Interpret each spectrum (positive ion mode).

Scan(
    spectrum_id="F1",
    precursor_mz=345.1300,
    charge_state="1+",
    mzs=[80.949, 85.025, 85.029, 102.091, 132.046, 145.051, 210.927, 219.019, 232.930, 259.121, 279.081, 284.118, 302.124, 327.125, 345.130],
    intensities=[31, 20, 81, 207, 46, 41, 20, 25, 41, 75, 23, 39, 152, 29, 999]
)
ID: Losses from the precursor: HNCO to 302.124. By mass alone: 102.091 C5H12NO+, 85.029 C4H5O2+. No confident formula. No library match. Elutes at 1.1 min.

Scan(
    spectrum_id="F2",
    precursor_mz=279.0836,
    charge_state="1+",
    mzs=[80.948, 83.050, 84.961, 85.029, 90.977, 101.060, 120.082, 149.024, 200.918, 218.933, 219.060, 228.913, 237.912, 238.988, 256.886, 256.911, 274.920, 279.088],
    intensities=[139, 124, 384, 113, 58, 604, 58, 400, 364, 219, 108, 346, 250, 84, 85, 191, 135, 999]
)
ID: By mass alone: 101.060 C5H9O2+, 85.029 C4H5O2+, 83.050 C5H7O+. No confident formula. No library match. Elutes at 1.1 min.

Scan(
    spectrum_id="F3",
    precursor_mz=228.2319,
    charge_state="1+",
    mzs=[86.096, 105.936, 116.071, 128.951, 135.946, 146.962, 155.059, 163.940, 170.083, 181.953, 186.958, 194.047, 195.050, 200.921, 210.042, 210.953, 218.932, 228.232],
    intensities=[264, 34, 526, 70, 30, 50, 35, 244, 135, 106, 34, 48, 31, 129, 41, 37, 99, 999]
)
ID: Ion formula probably C14H30NO+. A better scan would help confirm this. Elutes at 1.1 min.

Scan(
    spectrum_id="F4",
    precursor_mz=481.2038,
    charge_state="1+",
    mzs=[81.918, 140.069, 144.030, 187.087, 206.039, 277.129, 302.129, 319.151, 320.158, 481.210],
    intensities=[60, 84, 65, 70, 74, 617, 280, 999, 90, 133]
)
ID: Likely formula C19H29NO12 ([M+NH4]+, ion C19H33N2O12+). A better scan would help confirm this. Estimated probability 0.73. Elutes at 1.2 min.
Assigned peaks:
319.151 C13H23N2O7+
277.129 C12H21O7+
187.087 C11H11N2O+
144.030 C5H6NO4+

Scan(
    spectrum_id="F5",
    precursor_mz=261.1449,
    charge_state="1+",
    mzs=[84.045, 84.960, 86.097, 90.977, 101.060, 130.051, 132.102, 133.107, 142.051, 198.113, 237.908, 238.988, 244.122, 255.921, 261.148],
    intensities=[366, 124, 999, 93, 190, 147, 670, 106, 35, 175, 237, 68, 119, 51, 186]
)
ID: Tentatively gamma-Glutamylleucine, CC(C)CC(NC(=O)CCC(N)C(=O)O)C(=O)O or a related isomer (C11H20N2O5, [M+H]+). Class: Carboxylic acids and derivatives. Estimated probability 0.55. Elutes at 1.2 min.
Assigned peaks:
198.113 C10H16NO3+ loss of CH5NO2
132.102 C6H14NO2+
101.060 C5H9O2+
86.097 C5H12N+
84.045 C4H6NO+
Chance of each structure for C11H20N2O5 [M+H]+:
gamma-Glutamylleucine, CC(C)CC(NC(=O)CCC(N)C(=O)O)C(=O)O, p=55%
gamma-Glu-Ile, CCC(C)C(NC(=O)CCC(N)C(=O)O)C(=O)O, p=15%
2-[[(4S)-4-amino-4-carboxybutanoyl]amino]hexanoic acid, CCCCC(NC(=O)CCC(N)C(=O)O)C(=O)O, p=8%
other, p=22%

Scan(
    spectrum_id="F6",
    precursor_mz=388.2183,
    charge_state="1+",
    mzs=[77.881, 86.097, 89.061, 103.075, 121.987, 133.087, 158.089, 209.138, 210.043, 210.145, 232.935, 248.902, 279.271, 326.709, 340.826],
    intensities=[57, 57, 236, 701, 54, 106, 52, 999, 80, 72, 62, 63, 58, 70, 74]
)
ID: Likely formula C15H30O10 ([M+NH4]+, ion C15H34NO10+). Class: Organooxygen compounds. A better scan would help confirm this. Estimated probability 0.89. Elutes at 1.2 min.
Assigned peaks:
209.138 C9H21O5+
103.075 C5H11O2+
89.061 C4H9O2+
Chance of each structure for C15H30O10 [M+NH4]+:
COCCOCCOCCOCCOC1OC(CO)C(O)C(O)C1O (in silico), p=18%
other, p=82%

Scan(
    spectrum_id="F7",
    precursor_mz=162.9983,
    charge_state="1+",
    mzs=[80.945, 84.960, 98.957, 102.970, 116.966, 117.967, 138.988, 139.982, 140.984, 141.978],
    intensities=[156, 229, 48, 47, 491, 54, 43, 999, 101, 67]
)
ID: Reads as inorganic or metal-containing ion. Estimated probability 0.80. Elutes at 1.2 min.

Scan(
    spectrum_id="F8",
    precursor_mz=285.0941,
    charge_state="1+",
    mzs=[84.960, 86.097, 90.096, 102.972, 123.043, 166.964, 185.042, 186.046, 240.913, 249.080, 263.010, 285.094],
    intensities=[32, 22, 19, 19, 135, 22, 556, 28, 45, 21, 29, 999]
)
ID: Likely formula C11H18O7 ([M+Na]+, ion C11H18NaO7+). A better scan would help confirm this. Estimated probability 0.80. Elutes at 1.2 min.
Assigned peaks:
285.094 C11H18NaO7+ (precursor)
185.042 C6H10NaO5+

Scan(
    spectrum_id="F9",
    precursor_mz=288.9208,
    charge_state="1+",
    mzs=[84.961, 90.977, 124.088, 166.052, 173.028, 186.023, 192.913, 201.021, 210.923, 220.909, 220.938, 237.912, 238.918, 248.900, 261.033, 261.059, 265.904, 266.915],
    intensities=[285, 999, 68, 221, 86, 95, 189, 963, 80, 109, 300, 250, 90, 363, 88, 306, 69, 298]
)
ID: Reads as inorganic or metal-containing ion. Estimated probability 0.80. Elutes at 1.2 min.

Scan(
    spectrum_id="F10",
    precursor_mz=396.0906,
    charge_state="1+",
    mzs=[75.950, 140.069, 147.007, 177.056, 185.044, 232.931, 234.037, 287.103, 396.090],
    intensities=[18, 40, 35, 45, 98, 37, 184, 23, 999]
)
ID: Tentatively DIMBOA + O-Hex, COc1ccc2c(c1)OC(OC1OC(CO)C(O)C(O)C1O)C(=O)N2O or a related isomer (C15H19NO10, [M+Na]+). Estimated probability 0.66. Elutes at 1.2 min.
Assigned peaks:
396.090 C15H19NNaO10+ (precursor)
234.037 C9H9NNaO5+
185.044 C8H9O5+
140.069 C5H11NNaO2+
Chance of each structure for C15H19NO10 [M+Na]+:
DIMBOA + O-Hex, COc1ccc2c(c1)OC(OC1OC(CO)C(O)C(O)C1O)C(=O)N2O, p=66%
COC(=O)CC(C=CC(=O)O)=C(C#N)OC1OC(CO)C(O)C(O)C1O, p=5%
other, p=29%

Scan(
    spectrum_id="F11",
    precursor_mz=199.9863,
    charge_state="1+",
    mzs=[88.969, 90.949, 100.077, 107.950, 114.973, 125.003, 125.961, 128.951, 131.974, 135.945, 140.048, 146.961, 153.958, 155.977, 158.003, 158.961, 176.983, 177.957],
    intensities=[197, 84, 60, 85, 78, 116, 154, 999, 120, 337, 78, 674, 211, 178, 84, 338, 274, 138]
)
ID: Reads as inorganic or metal-containing ion. Estimated probability 0.80. Elutes at 1.2 min.

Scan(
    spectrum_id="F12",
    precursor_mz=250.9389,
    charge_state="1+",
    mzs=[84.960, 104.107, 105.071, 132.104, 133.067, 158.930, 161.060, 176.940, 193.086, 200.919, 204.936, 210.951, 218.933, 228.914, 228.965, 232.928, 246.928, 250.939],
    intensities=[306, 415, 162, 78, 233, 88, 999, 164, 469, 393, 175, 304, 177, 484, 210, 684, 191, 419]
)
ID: Reads as inorganic or metal-containing ion. A better scan would help confirm this. Estimated probability 0.78. Elutes at 1.2 min.

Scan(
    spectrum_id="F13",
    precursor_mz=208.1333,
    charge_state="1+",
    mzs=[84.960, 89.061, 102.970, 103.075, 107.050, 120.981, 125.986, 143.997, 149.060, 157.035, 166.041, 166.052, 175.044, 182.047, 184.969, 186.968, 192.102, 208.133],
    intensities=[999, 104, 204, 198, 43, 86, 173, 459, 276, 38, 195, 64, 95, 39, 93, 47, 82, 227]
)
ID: Ion formula probably C12H18NO2+. Some main peaks are unassigned, so the spectrum may be mixed. Elutes at 1.2 min.

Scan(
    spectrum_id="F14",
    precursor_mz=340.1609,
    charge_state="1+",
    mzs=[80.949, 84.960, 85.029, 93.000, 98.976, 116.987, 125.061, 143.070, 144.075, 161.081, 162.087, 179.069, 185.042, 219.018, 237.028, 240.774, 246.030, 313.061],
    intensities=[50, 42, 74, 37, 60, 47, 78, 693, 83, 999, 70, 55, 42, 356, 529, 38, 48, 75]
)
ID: Ion formula probably C13H26NO9+. Another ion of the same compound would help confirm this. Estimated probability 0.66. Elutes at 1.2 min.
Assigned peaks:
161.081 C7H13O4+
143.070 C7H11O3+
125.061 C7H9O2+
85.029 C4H5O2+

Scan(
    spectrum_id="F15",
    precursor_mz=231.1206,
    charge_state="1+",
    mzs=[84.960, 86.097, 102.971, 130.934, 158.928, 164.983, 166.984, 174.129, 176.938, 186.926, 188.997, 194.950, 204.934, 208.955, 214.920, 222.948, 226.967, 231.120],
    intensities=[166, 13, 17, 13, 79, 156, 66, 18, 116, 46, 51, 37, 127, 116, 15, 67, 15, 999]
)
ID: Composition C9H20NaO5+; not identified further. Another ion of the same compound would help confirm this. Elutes at 1.3 min.

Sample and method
Source: Zea mays with Bacillus subtilis
MS platform: Q-Exactive
Preparation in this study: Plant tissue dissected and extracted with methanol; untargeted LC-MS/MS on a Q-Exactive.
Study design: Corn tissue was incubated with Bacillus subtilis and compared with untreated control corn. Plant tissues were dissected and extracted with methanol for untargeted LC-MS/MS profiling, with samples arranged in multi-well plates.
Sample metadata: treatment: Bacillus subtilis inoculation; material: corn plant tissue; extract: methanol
Title: Corn-Bacillus Interaction V
MassIVE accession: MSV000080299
